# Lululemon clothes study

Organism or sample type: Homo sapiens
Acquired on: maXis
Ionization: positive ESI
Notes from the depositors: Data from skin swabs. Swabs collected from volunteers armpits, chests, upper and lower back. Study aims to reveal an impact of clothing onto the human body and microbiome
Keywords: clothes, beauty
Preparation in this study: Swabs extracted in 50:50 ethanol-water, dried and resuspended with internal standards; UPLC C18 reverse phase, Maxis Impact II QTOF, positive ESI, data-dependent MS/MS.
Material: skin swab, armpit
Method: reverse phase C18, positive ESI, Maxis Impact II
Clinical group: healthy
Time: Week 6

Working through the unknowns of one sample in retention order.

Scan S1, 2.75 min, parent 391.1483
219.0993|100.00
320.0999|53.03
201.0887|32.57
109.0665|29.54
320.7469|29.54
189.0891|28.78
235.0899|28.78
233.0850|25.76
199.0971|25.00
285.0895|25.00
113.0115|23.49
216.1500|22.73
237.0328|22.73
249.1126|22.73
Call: By mass alone: 109.0665 C7H9O+. Ranked ion formulas (unconfirmed): C19H23N2O7+, score 0.17.

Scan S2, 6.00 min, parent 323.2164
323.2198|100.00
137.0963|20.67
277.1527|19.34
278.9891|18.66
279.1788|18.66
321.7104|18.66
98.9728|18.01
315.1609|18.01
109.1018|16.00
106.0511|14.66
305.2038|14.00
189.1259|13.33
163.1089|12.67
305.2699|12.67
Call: The ion is C17H32NaO4+. This ion alone may not settle the call.

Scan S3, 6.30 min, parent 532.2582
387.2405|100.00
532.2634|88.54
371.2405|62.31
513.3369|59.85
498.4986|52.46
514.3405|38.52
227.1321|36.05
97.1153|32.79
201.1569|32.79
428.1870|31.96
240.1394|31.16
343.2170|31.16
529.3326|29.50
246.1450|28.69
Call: No annotation.

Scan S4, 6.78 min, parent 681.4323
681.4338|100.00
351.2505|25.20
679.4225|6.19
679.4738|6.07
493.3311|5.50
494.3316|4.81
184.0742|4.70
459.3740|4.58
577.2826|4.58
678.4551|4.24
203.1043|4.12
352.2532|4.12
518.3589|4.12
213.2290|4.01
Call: Ranked ion formulas (unconfirmed): C36H61N2O10+, score 0.14.

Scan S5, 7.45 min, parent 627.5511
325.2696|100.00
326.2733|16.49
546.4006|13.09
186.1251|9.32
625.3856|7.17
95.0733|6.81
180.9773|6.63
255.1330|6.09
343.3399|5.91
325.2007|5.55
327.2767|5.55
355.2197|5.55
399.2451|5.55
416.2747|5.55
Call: [2M+Na]+ of C18H38O3; a weak lead is 2-(2-tetradecoxyethoxy)ethanol, CCCCCCCCCCCCCCOCCOCCO or something close to it. This ion alone may not settle the call. Estimated probability 0.56.
Peak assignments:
  343.3399 C25H43+
  325.2696 C18H38NaO3+

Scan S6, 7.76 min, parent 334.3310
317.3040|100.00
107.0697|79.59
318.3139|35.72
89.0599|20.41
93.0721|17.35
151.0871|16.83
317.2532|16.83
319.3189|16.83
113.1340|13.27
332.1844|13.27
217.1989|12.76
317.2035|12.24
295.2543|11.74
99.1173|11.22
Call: Best ion formula, uncertain: C19H44NO3+. This ion alone may not settle the call. Estimated probability 0.53.
Peak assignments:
  317.3040 C19H41O3+ loss of NH3
  113.1340 C8H17+
  107.0697 C4H11O3+
  99.1173 C7H15+

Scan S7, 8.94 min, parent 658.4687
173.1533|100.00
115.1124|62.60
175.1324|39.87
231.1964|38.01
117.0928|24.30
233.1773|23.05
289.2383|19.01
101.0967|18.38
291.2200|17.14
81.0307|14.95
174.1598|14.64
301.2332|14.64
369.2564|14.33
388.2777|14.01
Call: By mass alone: 174.1598 C8H20N3O+, 117.0928 C6H13O2+.

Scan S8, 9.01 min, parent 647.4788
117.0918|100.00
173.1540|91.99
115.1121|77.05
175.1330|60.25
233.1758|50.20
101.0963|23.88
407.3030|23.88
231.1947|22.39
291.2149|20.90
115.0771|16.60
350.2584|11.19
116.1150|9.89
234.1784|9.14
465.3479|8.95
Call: By mass alone: 115.0771 C6H11O2+.
